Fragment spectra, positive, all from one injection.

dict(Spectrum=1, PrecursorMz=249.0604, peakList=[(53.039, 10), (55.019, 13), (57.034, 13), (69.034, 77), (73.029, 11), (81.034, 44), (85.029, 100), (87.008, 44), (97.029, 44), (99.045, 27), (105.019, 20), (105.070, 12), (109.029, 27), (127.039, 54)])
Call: [M+H-H2O]+ of C9H14O9; a weak lead is O=C(O)CC(=O)OCC1OC(O)C(O)C(O)C1O or something close to it. Collision energy 27.5.
Peaks:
  127.039 = C6H7O3+ (C3H6O5 lost)
  109.029 = C6H5O2+ (C3H8O6 lost)
  105.019 = C3H5O4+ (C6H8O4 lost)
  99.045 = C5H7O2+ (C4H6O6 lost)
  97.029 = C5H5O2+ (C4H8O6 lost)
  87.008 = C3H3O3+ (C6H10O5 lost)
  85.029 = C4H5O2+ (C5H8O6 lost)
  81.034 = C5H5O+ (C4H8O7 lost)
  73.029 = C3H5O2+ (C6H8O6 lost)
  69.034 = C4H5O+ (C5H8O7 lost)
  57.034 = C3H5O+ (C6H8O7 lost)
  55.019 = C3H3O+ (C6H10O7 lost)
  53.039 = C4H5+ (C5H8O8 lost)
Candidates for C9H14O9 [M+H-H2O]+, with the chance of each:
  O=C(O)CC(=O)OCC1OC(O)C(O)C(O)C1O, p=0.52
  O=CC(O)C(O)C(O)C(O)COC(=O)CC(=O)O, p=0.04
  something else, p=0.44

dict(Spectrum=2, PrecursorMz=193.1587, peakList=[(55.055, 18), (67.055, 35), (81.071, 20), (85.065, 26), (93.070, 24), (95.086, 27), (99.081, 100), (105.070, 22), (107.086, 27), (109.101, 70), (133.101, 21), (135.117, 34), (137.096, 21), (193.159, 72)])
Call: Likely formula C13H20O ([M+H]+, ion C13H21O+). Collision energy 27.5.
Peaks:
  193.159 = precursor
  137.096 = C9H13O+ (C4H8 lost)
  135.117 = C10H15+ (C3H6O lost)
  133.101 = C10H13+ (C3H8O lost)
  109.101 = C8H13+ (C5H8O lost)
  107.086 = C8H11+ (C5H10O lost)
  105.070 = C8H9+ (C5H12O lost)
  99.081 = C6H11O+ (C7H10 lost)
  95.086 = C7H11+ (C6H10O lost)
  93.070 = C7H9+ (C6H12O lost)
  85.065 = C5H9O+ (C8H12 lost)
  81.071 = C6H9+ (C7H12O lost)
  67.055 = C5H7+ (C8H14O lost)
  55.055 = C4H7+ (C9H14O lost)
Candidates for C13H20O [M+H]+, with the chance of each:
  Ionone, CC(=O)C=CC1C(C)=CCCC1(C)C, p=0.13
  pseudoionone, CC(=O)C=CC=C(C)CCC=C(C)C, p=0.13
  Edulan II, CC1CC=C2C(C)(C)CC=CC2(C)O1, p=0.03
  something else, p=0.71

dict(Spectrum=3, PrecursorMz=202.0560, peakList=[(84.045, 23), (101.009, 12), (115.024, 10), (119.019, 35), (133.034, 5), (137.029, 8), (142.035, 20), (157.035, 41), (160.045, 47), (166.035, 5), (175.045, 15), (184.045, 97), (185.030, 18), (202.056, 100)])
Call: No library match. No formula scored well. Neutral losses: H2O to 184.045, C2H2O to 160.045, CH3NO to 157.035, C2H4O2 to 142.035. Collision energy 27.5.

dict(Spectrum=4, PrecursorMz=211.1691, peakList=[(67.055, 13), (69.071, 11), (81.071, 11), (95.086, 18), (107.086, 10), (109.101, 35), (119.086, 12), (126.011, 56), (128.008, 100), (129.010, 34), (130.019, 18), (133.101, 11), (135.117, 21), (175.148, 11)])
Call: Likely formula C13H22O2 ([M+H]+, ion C13H23O2+). Collision energy 27.5.

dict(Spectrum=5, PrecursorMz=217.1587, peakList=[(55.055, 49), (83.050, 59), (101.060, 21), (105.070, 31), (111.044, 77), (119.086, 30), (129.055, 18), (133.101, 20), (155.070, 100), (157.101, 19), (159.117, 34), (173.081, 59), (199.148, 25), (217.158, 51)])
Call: Composition C15H21O+; not identified further. Collision energy 27.5.
Peaks:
  217.158 = precursor
  199.148 = C15H19+ (H2O lost)
  159.117 = C12H15+ (C3H6O lost)
  157.101 = C12H13+ (C3H8O lost)
  133.101 = C10H13+ (C5H8O lost)
  119.086 = C9H11+ (C6H10O lost)
  105.070 = C8H9+ (C7H12O lost)
  83.050 = C5H7O+ (C10H14 lost)
  55.055 = C4H7+ (C11H14O lost)

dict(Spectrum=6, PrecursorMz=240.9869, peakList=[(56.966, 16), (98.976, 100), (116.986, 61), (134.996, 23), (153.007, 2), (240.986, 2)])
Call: Likely inorganic or metal-containing ion. Collision energy 27.5.

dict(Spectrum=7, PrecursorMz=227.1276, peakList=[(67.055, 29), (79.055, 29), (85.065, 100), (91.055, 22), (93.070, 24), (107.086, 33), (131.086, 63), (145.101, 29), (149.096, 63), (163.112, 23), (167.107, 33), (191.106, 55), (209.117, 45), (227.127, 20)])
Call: [M+H]+ of C12H18O4, probably 12-hydroxyjasmonic acid, O=C(O)CC1CCC(=O)C1CC=CCCO. Class: Fatty Acyls. Collision energy 27.5.
Peaks:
  227.127 = precursor
  209.117 = C12H17O3+ (H2O lost)
  191.106 = C12H15O2+ (2 H2O lost)
  167.107 = C10H15O2+ (*C1CCC(=O)C1CC=CCCO)
  163.112 = C11H15O+ (CH2O2 + H2O lost)
  149.096 = C10H13O+ (C2H6O3 lost)
  145.101 = C11H13+ (CH6O4 lost)
  131.086 = C10H11+ (C2H8O4 lost)
  107.086 = C8H11+ (C4H8O4 lost)
  93.070 = C7H9+ (C5H10O4 lost)
  91.055 = C7H7+ (C5H12O4 lost)
  85.065 = C5H9O+ (*CC=CCCO)
  79.055 = C6H7+ (C6H12O4 lost)
  67.055 = C5H7+ (C7H12O4 lost)
Candidates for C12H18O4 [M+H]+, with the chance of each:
  12-hydroxyjasmonic acid, O=C(O)CC1CCC(=O)C1CC=CCCO, p=0.88
  5-[2-(5-acetyloxolan-2-yl)ethyl]oxolan-2-one, CC(=O)C1CCC(CCC2CCC(=O)O2)O1, p=0.03
  something else, p=0.09

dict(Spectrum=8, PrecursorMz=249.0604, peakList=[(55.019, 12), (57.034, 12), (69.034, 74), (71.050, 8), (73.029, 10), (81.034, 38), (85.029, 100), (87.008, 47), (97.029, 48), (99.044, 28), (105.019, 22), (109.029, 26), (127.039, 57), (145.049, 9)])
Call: [M+H-H2O]+ of C9H14O9; a weak lead is O=C(O)CC(=O)OCC1OC(O)C(O)C(O)C1O or something close to it. Collision energy 27.5.
Peaks:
  145.049 = C6H9O4+ (C3H4O4 lost)
  127.039 = C6H7O3+ (C3H6O5 lost)
  109.029 = C6H5O2+ (C3H8O6 lost)
  105.019 = C3H5O4+ (C6H8O4 lost)
  99.044 = C5H7O2+ (C4H6O6 lost)
  97.029 = C5H5O2+ (C4H8O6 lost)
  87.008 = C3H3O3+ (C6H10O5 lost)
  85.029 = C4H5O2+ (C5H8O6 lost)
  81.034 = C5H5O+ (C4H8O7 lost)
  73.029 = C3H5O2+ (C6H8O6 lost)
  71.050 = C4H7O+ (C5H6O7 lost)
  69.034 = C4H5O+ (C5H8O7 lost)
  57.034 = C3H5O+ (C6H8O7 lost)
  55.019 = C3H3O+ (C6H10O7 lost)
Candidates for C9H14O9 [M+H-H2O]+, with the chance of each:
  O=C(O)CC(=O)OCC1OC(O)C(O)C(O)C1O, p=0.53
  O=CC(O)C(O)C(O)C(O)COC(=O)CC(=O)O, p=0.04
  something else, p=0.43

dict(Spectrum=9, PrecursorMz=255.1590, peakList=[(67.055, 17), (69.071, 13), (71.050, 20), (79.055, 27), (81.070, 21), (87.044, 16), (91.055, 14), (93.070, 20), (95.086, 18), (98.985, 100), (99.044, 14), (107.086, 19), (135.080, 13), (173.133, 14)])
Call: Composition C14H23O4+; not identified further. Collision energy 27.5.
Peaks:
  173.133 = C13H17+ (CH6O4 lost)
  135.080 = C9H11O+ (C5H12O3 lost)
  107.086 = C8H11+ (C6H12O4 lost)
  99.044 = C5H7O2+ (C9H16O2 lost)
  95.086 = C7H11+ (C7H12O4 lost)
  93.070 = C7H9+ (C7H14O4 lost)
  91.055 = C7H7+ (C7H16O4 lost)
  87.044 = C4H7O2+ (C10H16O2 lost)
  81.070 = C6H9+ (C8H14O4 lost)
  79.055 = C6H7+ (C8H16O4 lost)
  71.050 = C4H7O+ (C10H16O3 lost)
  69.071 = C5H9+ (C9H14O4 lost)
  67.055 = C5H7+ (C9H16O4 lost)

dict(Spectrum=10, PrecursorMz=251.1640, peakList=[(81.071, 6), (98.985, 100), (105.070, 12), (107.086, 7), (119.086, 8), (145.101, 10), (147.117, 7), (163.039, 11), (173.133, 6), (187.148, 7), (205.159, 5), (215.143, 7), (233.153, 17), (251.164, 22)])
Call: Composition C15H23O3+; not identified further. Much of the strong signal is not assigned to this ion. Collision energy 27.5.

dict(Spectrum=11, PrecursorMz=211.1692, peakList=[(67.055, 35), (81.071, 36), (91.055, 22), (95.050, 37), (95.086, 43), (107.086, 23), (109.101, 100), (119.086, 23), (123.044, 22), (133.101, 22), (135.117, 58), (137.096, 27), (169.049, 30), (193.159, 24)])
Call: Likely formula C13H22O2 ([M+H]+, ion C13H23O2+). Collision energy 27.5.
Peaks:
  193.159 = C13H21O+ (H2O lost)
  137.096 = C9H13O+ (C4H10O lost)
  135.117 = C10H15+ (C3H8O2 lost)
  133.101 = C10H13+ (C3H10O2 lost)
  109.101 = C8H13+ (C5H10O2 lost)
  107.086 = C8H11+ (C5H12O2 lost)
  95.086 = C7H11+ (C6H12O2 lost)
  95.050 = C6H7O+ (C7H16O lost)
  91.055 = C7H7+ (C6H16O2 lost)
  81.071 = C6H9+ (C7H14O2 lost)
  67.055 = C5H7+ (C8H16O2 lost)

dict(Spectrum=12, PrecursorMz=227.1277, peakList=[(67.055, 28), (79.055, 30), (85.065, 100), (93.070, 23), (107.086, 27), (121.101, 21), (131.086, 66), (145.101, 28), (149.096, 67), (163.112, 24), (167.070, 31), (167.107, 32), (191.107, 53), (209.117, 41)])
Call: [M+H]+ of C12H18O4, probably 12-hydroxyjasmonic acid, O=C(O)CC1CCC(=O)C1CC=CCCO. Class: Fatty Acyls. Collision energy 27.5.
Peaks:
  209.117 = C12H17O3+ (H2O lost)
  191.107 = C12H15O2+ (2 H2O lost)
  167.107 = C10H15O2+ (*C1CCC(=O)C1CC=CCCO)
  167.070 = C9H11O3+ (C3H8O lost)
  163.112 = C11H15O+ (CH2O2 + H2O lost)
  149.096 = C10H13O+ (C2H6O3 lost)
  145.101 = C11H13+ (CH6O4 lost)
  131.086 = C10H11+ (C2H8O4 lost)
  121.101 = C9H13+ (C3H6O4 lost)
  107.086 = C8H11+ (C4H8O4 lost)
  93.070 = C7H9+ (C5H10O4 lost)
  85.065 = C5H9O+ (*CC=CCCO)
  79.055 = C6H7+ (C6H12O4 lost)
  67.055 = C5H7+ (C7H12O4 lost)
Candidates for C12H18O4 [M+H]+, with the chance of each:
  12-hydroxyjasmonic acid, O=C(O)CC1CCC(=O)C1CC=CCCO, p=0.88
  5-[2-(5-acetyloxolan-2-yl)ethyl]oxolan-2-one, CC(=O)C1CCC(CCC2CCC(=O)O2)O1, p=0.03
  something else, p=0.09

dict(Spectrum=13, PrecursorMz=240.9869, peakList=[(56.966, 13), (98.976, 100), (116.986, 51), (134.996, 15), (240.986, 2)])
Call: Likely inorganic or metal-containing ion. Collision energy 27.5.

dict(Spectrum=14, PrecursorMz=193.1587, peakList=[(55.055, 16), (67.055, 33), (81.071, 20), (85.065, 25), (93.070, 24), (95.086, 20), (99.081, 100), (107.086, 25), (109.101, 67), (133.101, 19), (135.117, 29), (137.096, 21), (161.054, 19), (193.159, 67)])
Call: Likely formula C13H20O ([M+H]+, ion C13H21O+). Collision energy 27.5.
Peaks:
  193.159 = precursor
  137.096 = C9H13O+ (C4H8 lost)
  135.117 = C10H15+ (C3H6O lost)
  133.101 = C10H13+ (C3H8O lost)
  109.101 = C8H13+ (C5H8O lost)
  107.086 = C8H11+ (C5H10O lost)
  99.081 = C6H11O+ (C7H10 lost)
  95.086 = C7H11+ (C6H10O lost)
  93.070 = C7H9+ (C6H12O lost)
  85.065 = C5H9O+ (C8H12 lost)
  81.071 = C6H9+ (C7H12O lost)
  67.055 = C5H7+ (C8H14O lost)
  55.055 = C4H7+ (C9H14O lost)
Candidates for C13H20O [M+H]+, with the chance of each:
  Ionone, CC(=O)C=CC1C(C)=CCCC1(C)C, p=0.13
  pseudoionone, CC(=O)C=CC=C(C)CCC=C(C)C, p=0.13
  Edulan II, CC1CC=C2C(C)(C)CC=CC2(C)O1, p=0.03
  something else, p=0.71

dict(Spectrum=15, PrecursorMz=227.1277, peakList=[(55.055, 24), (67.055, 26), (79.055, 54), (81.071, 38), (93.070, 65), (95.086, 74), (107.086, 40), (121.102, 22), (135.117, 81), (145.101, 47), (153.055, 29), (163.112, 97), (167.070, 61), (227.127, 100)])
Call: Likely formula C12H18O4 ([M+H]+, ion C12H19O4+). Collision energy 27.5.
Peaks:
  227.127 = precursor
  167.070 = C9H11O3+ (C3H8O lost)
  163.112 = C11H15O+ (CH2O2 + H2O lost)
  153.055 = C8H9O3+ (C4H10O lost)
  145.101 = C11H13+ (CH6O4 lost)
  135.117 = C10H15+ (C2H4O4 lost)
  121.102 = C9H13+ (C3H6O4 lost)
  107.086 = C8H11+ (C4H8O4 lost)
  95.086 = C7H11+ (C5H8O4 lost)
  93.070 = C7H9+ (C5H10O4 lost)
  81.071 = C6H9+ (C6H10O4 lost)
  79.055 = C6H7+ (C6H12O4 lost)
  67.055 = C5H7+ (C7H12O4 lost)
  55.055 = C4H7+ (C8H12O4 lost)

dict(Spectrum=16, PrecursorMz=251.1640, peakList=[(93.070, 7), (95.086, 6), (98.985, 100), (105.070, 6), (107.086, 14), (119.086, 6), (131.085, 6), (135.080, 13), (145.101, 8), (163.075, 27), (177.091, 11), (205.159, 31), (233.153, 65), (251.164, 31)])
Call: Composition C15H23O3+; not identified further. Collision energy 27.5.
Peaks:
  251.164 = precursor
  233.153 = C15H21O2+ (H2O lost)
  205.159 = C14H21O+ (CH2O2 lost)
  177.091 = C11H13O2+ (C4H10O lost)
  163.075 = C10H11O2+ (C5H12O lost)
  145.101 = C11H13+ (C4H10O3 lost)
  135.080 = C9H11O+ (C6H12O2 lost)
  131.085 = C10H11+ (C5H12O3 lost)
  119.086 = C9H11+ (C6H12O3 lost)
  107.086 = C8H11+ (C7H12O3 lost)
  105.070 = C8H9+ (C7H14O3 lost)
  95.086 = C7H11+ (C8H12O3 lost)
  93.070 = C7H9+ (C8H14O3 lost)

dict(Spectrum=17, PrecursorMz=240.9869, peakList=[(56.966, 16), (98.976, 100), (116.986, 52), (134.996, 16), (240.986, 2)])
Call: Likely inorganic or metal-containing ion. Collision energy 27.5.

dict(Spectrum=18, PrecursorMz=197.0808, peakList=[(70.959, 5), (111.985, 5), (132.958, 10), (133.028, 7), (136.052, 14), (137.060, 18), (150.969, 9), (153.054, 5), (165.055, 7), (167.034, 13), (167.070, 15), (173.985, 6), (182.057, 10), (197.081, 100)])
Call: Likely formula C10H12O4 ([M+H]+, ion C10H13O4+). Collision energy 27.5.
Peaks:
  197.081 = precursor
  182.057 = C9H10O4+•
  167.070 = C9H11O3+ (CH2O lost)
  167.034 = C8H7O4+ (C2H6 lost)
  165.055 = C9H9O3+ (CH4O lost)
  153.054 = C8H9O3+ (C2H4O lost)
  137.060 = C8H9O2+ (C2H4O2 lost)
  136.052 = C8H8O2+•
  133.028 = C8H5O2+ (C2H8O2 lost)
Candidates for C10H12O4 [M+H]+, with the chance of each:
  4,7-dimethoxy-5-methyl-l,3-benzodioxole, COc1cc(C)c(OC)c2c1OCO2, p=0.08
  4,7-dimethoxy-2,3-dihydro-1-benzofuran-6-ol, COc1cc(O)c(OC)c2c1CCO2, p=0.06
  something else, p=0.86

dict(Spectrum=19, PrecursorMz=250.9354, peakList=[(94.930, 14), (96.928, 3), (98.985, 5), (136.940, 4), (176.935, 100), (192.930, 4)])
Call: Likely inorganic or metal-containing ion. Collision energy 27.5.

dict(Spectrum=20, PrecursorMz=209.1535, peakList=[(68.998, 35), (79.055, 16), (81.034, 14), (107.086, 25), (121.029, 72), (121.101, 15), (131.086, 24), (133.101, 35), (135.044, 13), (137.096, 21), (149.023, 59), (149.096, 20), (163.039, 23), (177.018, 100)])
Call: Likely formula C13H20O2 ([M+H]+, ion C13H21O2+). Collision energy 27.5.
Peaks:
  149.096 = C10H13O+ (C3H8O lost)
  137.096 = C9H13O+ (C4H8O lost)
  133.101 = C10H13+ (C3H8O2 lost)
  131.086 = C10H11+ (C3H10O2 lost)
  121.101 = C9H13+ (C4H8O2 lost)
  107.086 = C8H11+ (C5H10O2 lost)
  81.034 = C5H5O+ (C8H16O lost)
  79.055 = C6H7+ (C7H14O2 lost)
  68.998 = C3HO2+ (C10H20 lost)

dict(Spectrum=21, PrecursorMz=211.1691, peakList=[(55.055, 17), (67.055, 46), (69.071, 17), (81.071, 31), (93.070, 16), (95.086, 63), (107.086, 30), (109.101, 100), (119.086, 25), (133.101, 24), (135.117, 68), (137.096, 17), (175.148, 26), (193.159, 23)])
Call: Likely formula C13H22O2 ([M+H]+, ion C13H23O2+). Collision energy 27.5.
Peaks:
  193.159 = C13H21O+ (H2O lost)
  175.148 = C13H19+ (2 H2O lost)
  137.096 = C9H13O+ (C4H10O lost)
  135.117 = C10H15+ (C3H8O2 lost)
  133.101 = C10H13+ (C3H10O2 lost)
  109.101 = C8H13+ (C5H10O2 lost)
  107.086 = C8H11+ (C5H12O2 lost)
  95.086 = C7H11+ (C6H12O2 lost)
  93.070 = C7H9+ (C6H14O2 lost)
  81.071 = C6H9+ (C7H14O2 lost)
  69.071 = C5H9+ (C8H14O2 lost)
  67.055 = C5H7+ (C8H16O2 lost)
  55.055 = C4H7+ (C9H16O2 lost)

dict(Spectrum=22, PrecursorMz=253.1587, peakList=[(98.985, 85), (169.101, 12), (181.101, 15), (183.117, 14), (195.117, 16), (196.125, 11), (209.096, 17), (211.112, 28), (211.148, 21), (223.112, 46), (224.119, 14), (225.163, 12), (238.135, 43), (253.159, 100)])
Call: Composition C18H21O+; not identified further. Collision energy 27.5.
Peaks:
  253.159 = precursor
  238.135 = C17H18O+•
  225.163 = C17H21+ (CO lost)
  224.119 = C16H16O+•
  223.112 = C16H15O+ (C2H6 lost)
  211.148 = C16H19+ (C2H2O lost)
  211.112 = C15H15O+ (C3H6 lost)
  209.096 = C15H13O+ (C3H8 lost)
  196.125 = C15H16+•
  195.117 = C15H15+ (C3H6O lost)
  183.117 = C14H15+ (C4H6O lost)
  181.101 = C14H13+ (C4H8O lost)
  169.101 = C13H13+ (C5H8O lost)

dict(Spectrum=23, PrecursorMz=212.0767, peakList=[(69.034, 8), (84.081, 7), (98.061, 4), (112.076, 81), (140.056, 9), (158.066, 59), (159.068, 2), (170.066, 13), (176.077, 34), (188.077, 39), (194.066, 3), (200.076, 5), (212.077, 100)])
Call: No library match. No formula scored well. Neutral losses: C2H2O to 170.066. Collision energy 27.5.

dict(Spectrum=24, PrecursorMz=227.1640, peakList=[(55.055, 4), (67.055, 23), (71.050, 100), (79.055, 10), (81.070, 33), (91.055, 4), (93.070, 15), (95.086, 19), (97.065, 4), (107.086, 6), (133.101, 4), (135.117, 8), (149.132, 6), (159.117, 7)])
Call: A weak lead: FA 12:2;O methyl ester, C13H22O3, [M+H]+. Collision energy 27.5.
Peaks:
  159.117 = C12H15+ (CH8O3 lost)
  149.132 = C11H17+ (C2H6O3 lost)
  135.117 = C10H15+ (C3H8O3 lost)
  107.086 = C8H11+ (C5H12O3 lost)
  97.065 = C6H9O+ (C7H14O2 lost)
  95.086 = C7H11+ (C6H12O3 lost)
  93.070 = C7H9+ (C6H14O3 lost)
  91.055 = C7H7+ (C6H16O3 lost)
  81.070 = C6H9+ (C7H14O3 lost)
  79.055 = C6H7+ (C7H16O3 lost)
  71.050 = C4H7O+ (C9H16O2 lost)
  67.055 = C5H7+ (C8H16O3 lost)
  55.055 = C4H7+ (C9H16O3 lost)

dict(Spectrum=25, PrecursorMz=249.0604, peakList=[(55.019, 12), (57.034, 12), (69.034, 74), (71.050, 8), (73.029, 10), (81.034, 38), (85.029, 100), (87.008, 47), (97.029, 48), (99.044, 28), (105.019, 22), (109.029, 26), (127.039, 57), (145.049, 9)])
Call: [M+H-H2O]+ of C9H14O9; a weak lead is O=C(O)CC(=O)OCC1OC(O)C(O)C(O)C1O or something close to it. Collision energy 27.5.
Peaks:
  145.049 = C6H9O4+ (C3H4O4 lost)
  127.039 = C6H7O3+ (C3H6O5 lost)
  109.029 = C6H5O2+ (C3H8O6 lost)
  105.019 = C3H5O4+ (C6H8O4 lost)
  99.044 = C5H7O2+ (C4H6O6 lost)
  97.029 = C5H5O2+ (C4H8O6 lost)
  87.008 = C3H3O3+ (C6H10O5 lost)
  85.029 = C4H5O2+ (C5H8O6 lost)
  81.034 = C5H5O+ (C4H8O7 lost)
  73.029 = C3H5O2+ (C6H8O6 lost)
  71.050 = C4H7O+ (C5H6O7 lost)
  69.034 = C4H5O+ (C5H8O7 lost)
  57.034 = C3H5O+ (C6H8O7 lost)
  55.019 = C3H3O+ (C6H10O7 lost)
Candidates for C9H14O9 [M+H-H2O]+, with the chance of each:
  O=C(O)CC(=O)OCC1OC(O)C(O)C(O)C1O, p=0.53
  O=CC(O)C(O)C(O)C(O)COC(=O)CC(=O)O, p=0.04
  something else, p=0.43

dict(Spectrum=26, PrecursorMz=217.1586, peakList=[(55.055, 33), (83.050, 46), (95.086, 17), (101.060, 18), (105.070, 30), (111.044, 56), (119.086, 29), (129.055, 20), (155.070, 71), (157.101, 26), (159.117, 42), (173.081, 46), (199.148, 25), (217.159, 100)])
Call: Composition C15H21O+; not identified further. Collision energy 27.5.
Peaks:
  217.159 = precursor
  199.148 = C15H19+ (H2O lost)
  159.117 = C12H15+ (C3H6O lost)
  157.101 = C12H13+ (C3H8O lost)
  119.086 = C9H11+ (C6H10O lost)
  105.070 = C8H9+ (C7H12O lost)
  95.086 = C7H11+ (C8H10O lost)
  83.050 = C5H7O+ (C10H14 lost)
  55.055 = C4H7+ (C11H14O lost)

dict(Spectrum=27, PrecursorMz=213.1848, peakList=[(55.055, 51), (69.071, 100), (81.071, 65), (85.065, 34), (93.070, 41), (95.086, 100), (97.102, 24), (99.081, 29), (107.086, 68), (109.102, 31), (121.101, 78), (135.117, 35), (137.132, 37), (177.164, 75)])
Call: Likely formula C13H24O2 ([M+H]+, ion C13H25O2+). Collision energy 27.5.
Peaks:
  177.164 = C13H21+ (2 H2O lost)
  137.132 = C10H17+ (C3H8O2 lost)
  135.117 = C10H15+ (C3H10O2 lost)
  109.102 = C8H13+ (C5H12O2 lost)
  107.086 = C8H11+ (C5H14O2 lost)
  99.081 = C6H11O+ (C7H14O lost)
  97.102 = C7H13+ (C6H12O2 lost)
  95.086 = C7H11+ (C6H14O2 lost)
  93.070 = C7H9+ (C6H16O2 lost)
  85.065 = C5H9O+ (C8H16O lost)
  81.071 = C6H9+ (C7H16O2 lost)
  69.071 = C5H9+ (C8H16O2 lost)
  55.055 = C4H7+ (C9H18O2 lost)

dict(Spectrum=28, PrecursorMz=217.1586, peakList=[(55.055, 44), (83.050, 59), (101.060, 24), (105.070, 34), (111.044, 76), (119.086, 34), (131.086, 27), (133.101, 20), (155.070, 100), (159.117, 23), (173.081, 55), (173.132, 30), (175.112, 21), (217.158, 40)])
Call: Composition C15H21O+; not identified further. Collision energy 27.5.
Peaks:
  217.158 = precursor
  175.112 = C12H15O+ (C3H6 lost)
  173.132 = C13H17+ (C2H4O lost)
  159.117 = C12H15+ (C3H6O lost)
  133.101 = C10H13+ (C5H8O lost)
  131.086 = C10H11+ (C5H10O lost)
  119.086 = C9H11+ (C6H10O lost)
  105.070 = C8H9+ (C7H12O lost)
  83.050 = C5H7O+ (C10H14 lost)
  55.055 = C4H7+ (C11H14O lost)

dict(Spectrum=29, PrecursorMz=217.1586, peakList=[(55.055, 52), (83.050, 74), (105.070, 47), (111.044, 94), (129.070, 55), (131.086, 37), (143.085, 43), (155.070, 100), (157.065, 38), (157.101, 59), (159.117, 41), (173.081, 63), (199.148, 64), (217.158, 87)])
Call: Composition C15H21O+; not identified further. Collision energy 27.5.
Peaks:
  217.158 = precursor
  199.148 = C15H19+ (H2O lost)
  159.117 = C12H15+ (C3H6O lost)
  157.101 = C12H13+ (C3H8O lost)
  143.085 = C11H11+ (C4H10O lost)
  131.086 = C10H11+ (C5H10O lost)
  129.070 = C10H9+ (C5H12O lost)
  105.070 = C8H9+ (C7H12O lost)
  83.050 = C5H7O+ (C10H14 lost)
  55.055 = C4H7+ (C11H14O lost)
